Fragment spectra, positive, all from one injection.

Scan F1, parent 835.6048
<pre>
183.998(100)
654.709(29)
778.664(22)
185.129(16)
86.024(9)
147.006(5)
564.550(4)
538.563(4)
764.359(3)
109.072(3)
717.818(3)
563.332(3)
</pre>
Ion formula probably C48H85NO8P+. The selected precursor is its M+1 isotope peak. Retention time: 47.1 min.

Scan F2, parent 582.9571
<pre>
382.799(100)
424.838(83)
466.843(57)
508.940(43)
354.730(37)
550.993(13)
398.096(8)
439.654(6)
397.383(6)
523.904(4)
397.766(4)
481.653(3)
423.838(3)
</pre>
Likely inorganic or metal-containing ion. Estimated probability 0.65. Retention time: 47.1 min.

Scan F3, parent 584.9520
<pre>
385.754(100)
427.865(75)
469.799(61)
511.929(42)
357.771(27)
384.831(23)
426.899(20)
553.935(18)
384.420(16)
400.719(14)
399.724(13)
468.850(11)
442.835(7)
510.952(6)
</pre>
Likely inorganic or metal-containing ion. Estimated probability 0.65. Retention time: 47.2 min.

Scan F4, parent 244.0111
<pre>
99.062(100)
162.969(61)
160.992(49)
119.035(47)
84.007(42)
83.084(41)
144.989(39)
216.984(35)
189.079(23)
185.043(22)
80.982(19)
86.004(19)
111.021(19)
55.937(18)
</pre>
Not annotated. Retention time: 47.2 min.

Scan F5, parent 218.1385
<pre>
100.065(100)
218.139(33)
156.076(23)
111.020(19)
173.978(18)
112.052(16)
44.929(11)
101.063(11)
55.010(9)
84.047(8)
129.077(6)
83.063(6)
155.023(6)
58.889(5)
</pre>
Ion formula probably C10H20NO4+. Some main peaks are unassigned, so the spectrum may be mixed. Retention time: 47.2 min.

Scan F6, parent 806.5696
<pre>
184.112(100) = C13H14N+
623.454(11) = C39H61NO5+•
86.108(5)
146.975(3)
</pre>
Ion formula probably C46H81NO8P+. Estimated probability 0.71. Retention time: 47.2 min.

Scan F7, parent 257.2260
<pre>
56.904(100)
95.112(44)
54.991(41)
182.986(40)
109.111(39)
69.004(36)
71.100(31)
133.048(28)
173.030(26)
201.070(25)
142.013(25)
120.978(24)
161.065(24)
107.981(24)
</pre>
No annotation. Retention time: 47.2 min.

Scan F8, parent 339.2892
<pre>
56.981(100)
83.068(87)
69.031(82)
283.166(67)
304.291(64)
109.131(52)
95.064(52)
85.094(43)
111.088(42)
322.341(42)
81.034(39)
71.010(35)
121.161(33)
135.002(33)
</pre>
Unknown. Retention time: 47.1 min.

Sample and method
Organism or sample type: Homo sapiens
MS platform: Orbitrap Eclipse
Material: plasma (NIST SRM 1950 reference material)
Method: MS/MS in quadrupole linear ion trap
Project: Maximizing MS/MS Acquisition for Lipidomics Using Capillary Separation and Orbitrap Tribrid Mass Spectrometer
